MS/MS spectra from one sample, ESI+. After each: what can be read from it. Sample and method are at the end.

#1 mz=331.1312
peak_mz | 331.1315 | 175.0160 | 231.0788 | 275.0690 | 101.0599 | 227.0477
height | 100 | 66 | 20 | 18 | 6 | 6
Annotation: Ion formula probably C15H24O6P+. Estimated probability 0.50. Retention time: 4.6 min.
Peak formulas, by exact mass: m/z 101.0599 C5H9O2+; m/z 175.0160 C6H8O4P+; m/z 227.0477 C10H12O4P+; m/z 231.0788 C10H16O4P+; m/z 275.0690 C11H16O6P+ loss of C4H8; m/z 331.1315 C15H24O6P+ precursor
Possible structures for C15H23O6P [M+H]+ (probability): 0.15 CCCCOP(=O)(OCC1(CO)COC1)Oc1ccccc1 (in silico); 0.85 not listed

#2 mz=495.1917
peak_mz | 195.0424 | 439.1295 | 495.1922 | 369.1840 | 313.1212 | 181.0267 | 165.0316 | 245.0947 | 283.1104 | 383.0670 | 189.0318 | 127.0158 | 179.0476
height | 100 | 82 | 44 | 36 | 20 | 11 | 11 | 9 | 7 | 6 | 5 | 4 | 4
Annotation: Ranked ion formulas (unconfirmed): C21H37O9P2+ (score 0.85, explains 100%). If right, neutral C21H36O9P2, [M+H]+. Assuming C21H37O9P2+: fragments: 439.1295 C17H29O9P2+, 383.0670 C13H21O9P2+, 369.1840 C19H30O5P+, 313.1212 C15H22O5P+, 283.1104 C14H20O4P+, 245.0947 C11H18O4P+, 195.0424 C6H12O5P+, 189.0318 C7H10O4P+, 181.0267 C5H10O5P+, 165.0316 C5H10O4P+, 127.0158 C2H8O4P+. Mass differences fit C4H8 to 439.1295. Retention time: 4.6 min.

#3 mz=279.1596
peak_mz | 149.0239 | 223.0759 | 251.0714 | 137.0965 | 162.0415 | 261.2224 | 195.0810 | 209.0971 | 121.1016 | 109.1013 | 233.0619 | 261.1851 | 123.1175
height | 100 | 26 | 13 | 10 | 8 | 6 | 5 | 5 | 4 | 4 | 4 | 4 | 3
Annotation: Ion C16H23O4+, likely [M+H]+ of C16H22O4; structure open. Class: Benzene and substituted derivatives. A better scan would help confirm this. Estimated probability 0.93. Retention time: 4.7 min.
Peak formulas, by exact mass: m/z 121.1016 C9H13+; m/z 137.0965 C9H13O+; m/z 149.0239 C8H5O3+; m/z 195.0810 C14H11O+ loss of C2H12O3; m/z 209.0971 C15H13O+ loss of CH10O3
Possible structures for C16H22O4 [M+H]+ (probability): 0.25 Dibutyl phthalate, CCCCOC(=O)c1ccccc1C(=O)OCCCC; 0.10 Diisobutyl phthalate, CC(C)COC(=O)c1ccccc1C(=O)OCC(C)C; 0.09 Octyl hydrogen phthalate, CCCCCCCCOC(=O)c1ccccc1C(=O)O; 0.08 MEHP, CCCCC(CC)COC(=O)c1ccccc1C(=O)O; 0.48 not listed

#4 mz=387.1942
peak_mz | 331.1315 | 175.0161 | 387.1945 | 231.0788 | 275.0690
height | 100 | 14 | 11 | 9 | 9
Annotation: Ranked ion formulas (unconfirmed): C19H32O6P+ (score 0.48, explains 95%). Mass differences fit C4H8 to 331.1315. Retention time: 4.8 min.

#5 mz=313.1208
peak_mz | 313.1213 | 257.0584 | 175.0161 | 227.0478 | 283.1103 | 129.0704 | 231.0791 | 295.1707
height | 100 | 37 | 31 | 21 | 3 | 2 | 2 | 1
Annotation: Ranked ion formulas (unconfirmed): C15H22O5P+ (score 0.68, explains 83%); C20H18NaO2+ (score 0.12, explains 83%); C16H22ClO4+ (score 0.09, explains 83%). If right, neutral C15H21O5P, [M+H]+. Assuming C15H22O5P+: assigned ions: 283.1103 C14H20O4P+, 257.0584 C11H14O5P+, 231.0791 C10H16O4P+, 227.0478 C10H12O4P+, 175.0161 C6H8O4P+, 129.0704 C10H9+. Mass differences fit C4H8 to 257.0584. Retention time: 4.8 min.

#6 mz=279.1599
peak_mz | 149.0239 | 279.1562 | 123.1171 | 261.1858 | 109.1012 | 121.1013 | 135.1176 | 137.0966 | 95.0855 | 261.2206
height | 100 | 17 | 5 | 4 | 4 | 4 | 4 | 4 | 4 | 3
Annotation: Ion C16H23O4+, likely [M+H]+ of C16H22O4; structure open. Estimated probability 0.95. Retention time: 4.9 min.
Peak formulas, by exact mass: m/z 109.1012 C8H13+; m/z 121.1013 C9H13+; m/z 123.1171 C9H15+; m/z 149.0239 C8H5O3+
Possible structures for C16H22O4 [M+H]+ (probability): 0.30 Dibutyl phthalate, CCCCOC(=O)c1ccccc1C(=O)OCCCC; 0.07 Diisobutyl phthalate, CC(C)COC(=O)c1ccccc1C(=O)OCC(C)C; 0.05 MEHP, CCCCC(CC)COC(=O)c1ccccc1C(=O)O; 0.58 not listed

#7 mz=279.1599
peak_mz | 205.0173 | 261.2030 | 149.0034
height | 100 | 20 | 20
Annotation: The ion is C16H23O4+. A better scan would help confirm this. Some main peaks are unassigned, so the spectrum may be mixed. Retention time: 4.9 min.

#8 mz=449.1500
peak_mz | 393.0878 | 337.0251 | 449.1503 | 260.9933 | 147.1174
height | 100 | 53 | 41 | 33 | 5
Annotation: Ranked ion formulas (unconfirmed): C19H31O8P2+ (score 0.44, explains 100%); C24H27NaO5P+ (score 0.11, explains 100%). Mass differences fit C4H8 to 393.0878. Retention time: 5.0 min.

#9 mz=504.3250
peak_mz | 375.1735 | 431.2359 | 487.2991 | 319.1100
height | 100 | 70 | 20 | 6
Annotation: Ion formula probably C29H47NO4P+. Estimated probability 0.59. Retention time: 5.0 min.
Peak formulas, by exact mass: m/z 319.1100 C17H20O4P+; m/z 375.1735 C21H28O4P+; m/z 431.2359 C25H36O4P+ loss of C4H11N; m/z 487.2991 C29H44O4P+ loss of NH3
Possible structures for C29H43O4P [M+NH4]+ (probability): 0.47 CC(C)(C)c1cc2c(c(C(C)(C)C)c1)OP(=O)(O)Oc1c(cc(C(C)(C)C)cc1C(C)(C)C)C2; 0.53 not listed

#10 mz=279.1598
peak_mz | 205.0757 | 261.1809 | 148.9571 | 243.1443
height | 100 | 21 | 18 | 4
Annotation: The ion is C16H23O4+. A better scan would help confirm this. Some main peaks are unassigned, so the spectrum may be mixed. Retention time: 5.0 min.

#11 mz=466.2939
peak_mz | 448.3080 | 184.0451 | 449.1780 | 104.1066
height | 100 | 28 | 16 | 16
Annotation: The ion is C22H45NO7P+. A better scan would help confirm this. Some main peaks are unassigned, so the spectrum may be mixed. Retention time: 5.1 min.

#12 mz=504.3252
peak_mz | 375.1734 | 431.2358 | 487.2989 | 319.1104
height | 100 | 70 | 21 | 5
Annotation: Ion formula probably C29H47NO4P+. Estimated probability 0.59. Retention time: 5.1 min.
Peak formulas, by exact mass: m/z 319.1104 C17H20O4P+; m/z 375.1734 C21H28O4P+; m/z 431.2358 C25H36O4P+ loss of C4H11N; m/z 487.2989 C29H44O4P+ loss of NH3
Possible structures for C29H43O4P [M+NH4]+ (probability): 0.47 CC(C)(C)c1cc2c(c(C(C)(C)C)c1)OP(=O)(O)Oc1c(cc(C(C)(C)C)cc1C(C)(C)C)C2; 0.53 not listed

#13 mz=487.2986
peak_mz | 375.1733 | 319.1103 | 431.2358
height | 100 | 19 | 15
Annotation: Tentatively CC(C)(C)c1cc2c(c(C(C)(C)C)c1)OP(=O)(O)Oc1c(cc(C(C)(C)C)cc1C(C)(C)C)C2 (C29H43O4P, [M+H]+). Estimated probability 0.54. Retention time: 5.2 min.
Peak formulas, by exact mass: m/z 319.1103 C17H20O4P+; m/z 375.1733 C21H28O4P+; m/z 431.2358 C25H36O4P+ loss of C4H8
Possible structures for C29H43O4P [M+H]+ (probability): 0.54 CC(C)(C)c1cc2c(c(C(C)(C)C)c1)OP(=O)(O)Oc1c(cc(C(C)(C)C)cc1C(C)(C)C)C2; 0.04 CC(C)(C)c1ccc2c(C(C)(C)C)c1Cc1c(C(C)(C)C)ccc(c1C(C)(C)C)OP(=O)(O)O2; 0.04 COP1(=O)Oc2c(cc(C(C)(C)C)cc2C(C)(C)C)-c2cc(C(C)(C)C)cc(C(C)(C)C)c2O1; 0.04 CC(C)(C)c1cc2c(c(C(C)(C)C)c1)Cc1c(cc(C(C)(C)C)cc1C(C)(C)C)OP(=O)(O)O2; 0.34 not listed

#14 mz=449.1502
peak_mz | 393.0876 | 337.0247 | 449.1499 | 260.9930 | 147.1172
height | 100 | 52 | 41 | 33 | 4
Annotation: Ranked ion formulas (unconfirmed): C19H31O8P2+ (score 0.32, explains 95%); C24H27NaO5P+ (score 0.09, explains 95%). Mass differences fit C4H8 to 393.0876. Retention time: 5.2 min.

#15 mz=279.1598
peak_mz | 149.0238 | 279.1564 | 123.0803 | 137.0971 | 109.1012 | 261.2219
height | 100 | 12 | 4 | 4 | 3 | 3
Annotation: Tentatively Dibutyl phthalate, CCCCOC(=O)c1ccccc1C(=O)OCCCC or a related isomer (C16H22O4, [M+H]+). Class: Benzene and substituted derivatives. Estimated probability 0.50. Retention time: 5.2 min.
Peak formulas, by exact mass: m/z 123.0803 C8H11O+; m/z 149.0238 C8H5O3+
Possible structures for C16H22O4 [M+H]+ (probability): 0.50 Dibutyl phthalate, CCCCOC(=O)c1ccccc1C(=O)OCCCC; 0.07 Diisobutyl phthalate, CC(C)COC(=O)c1ccccc1C(=O)OCC(C)C; 0.05 MEHP, CCCCC(CC)COC(=O)c1ccccc1C(=O)O; 0.38 not listed

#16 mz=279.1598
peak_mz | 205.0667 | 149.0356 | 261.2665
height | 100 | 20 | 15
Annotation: The ion is C16H23O4+. A better scan would help confirm this. Some main peaks are unassigned, so the spectrum may be mixed. Retention time: 5.2 min.

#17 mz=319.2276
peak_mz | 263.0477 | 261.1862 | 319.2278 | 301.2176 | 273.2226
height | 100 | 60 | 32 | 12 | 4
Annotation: The ion is C20H31O3+. Retention time: 5.2 min.

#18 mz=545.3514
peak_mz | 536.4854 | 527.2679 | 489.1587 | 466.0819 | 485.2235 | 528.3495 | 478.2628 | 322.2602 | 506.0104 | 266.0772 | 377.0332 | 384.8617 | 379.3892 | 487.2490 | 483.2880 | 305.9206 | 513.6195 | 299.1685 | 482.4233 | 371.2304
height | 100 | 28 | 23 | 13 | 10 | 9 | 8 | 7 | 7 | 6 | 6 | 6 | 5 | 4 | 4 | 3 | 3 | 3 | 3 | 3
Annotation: Ion formula probably C31H50N2O4P+. This ion alone may not settle the call. Some main peaks are unassigned, so the spectrum may be mixed. Retention time: 5.3 min.

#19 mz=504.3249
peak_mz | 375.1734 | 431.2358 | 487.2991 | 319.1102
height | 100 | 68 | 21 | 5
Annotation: Ion formula probably C29H47NO4P+. Estimated probability 0.59. Retention time: 5.3 min.
Peak formulas, by exact mass: m/z 319.1102 C17H20O4P+; m/z 375.1734 C21H28O4P+; m/z 431.2358 C25H36O4P+ loss of C4H11N; m/z 487.2991 C29H44O4P+ loss of NH3
Possible structures for C29H43O4P [M+NH4]+ (probability): 0.47 CC(C)(C)c1cc2c(c(C(C)(C)C)c1)OP(=O)(O)Oc1c(cc(C(C)(C)C)cc1C(C)(C)C)C2; 0.53 not listed

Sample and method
Organism or sample type: Homo sapiens
Instrument: LTQ Velos ETD
Clinical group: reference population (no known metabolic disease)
Material: cerebrospinal fluid
Method: lipidomics LC-MS/MS positive mode
Data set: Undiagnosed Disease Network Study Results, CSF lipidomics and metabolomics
